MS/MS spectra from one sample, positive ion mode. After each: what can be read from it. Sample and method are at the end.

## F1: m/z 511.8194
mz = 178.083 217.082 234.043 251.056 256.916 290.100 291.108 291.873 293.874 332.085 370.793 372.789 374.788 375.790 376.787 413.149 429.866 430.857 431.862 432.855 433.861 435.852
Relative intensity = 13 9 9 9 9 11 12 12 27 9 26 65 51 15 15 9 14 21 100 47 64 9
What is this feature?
Likely inorganic or metal-containing ion. Estimated probability 0.80. Elutes at 3.6 min.

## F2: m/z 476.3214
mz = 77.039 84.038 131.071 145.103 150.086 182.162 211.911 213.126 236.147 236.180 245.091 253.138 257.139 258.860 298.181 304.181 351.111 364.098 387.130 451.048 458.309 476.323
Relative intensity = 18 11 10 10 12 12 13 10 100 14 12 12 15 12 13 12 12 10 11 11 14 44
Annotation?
Neutral losses: H2O to 458.309. Fragments with one fitting formula: 77.039 C6H5+. Formula: undetermined. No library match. Elutes at 4.6 min.

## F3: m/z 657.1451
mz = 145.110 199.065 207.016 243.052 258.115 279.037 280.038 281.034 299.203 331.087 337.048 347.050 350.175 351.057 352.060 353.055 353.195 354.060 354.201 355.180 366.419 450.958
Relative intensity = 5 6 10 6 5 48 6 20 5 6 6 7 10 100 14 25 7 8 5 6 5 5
annotation = - - - [C10H11O7+] - [C9H11O10+] - [C5H13O13+] - - - - - [C12H15O12+] - [C8H17O15+] - - - - - -
What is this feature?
Ion formula probably C31H29O16+. Estimated probability 0.54. Elutes at 5.5 min.

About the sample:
Organism or sample type: Porites
Instrument: maXis
Study design: Coral (Porites) samples were collected to allow 3D visualization of the coral metabolome.
Material: coral tissue
Dataset: 3D Coral Metabolomics
Tags: coral
Accession: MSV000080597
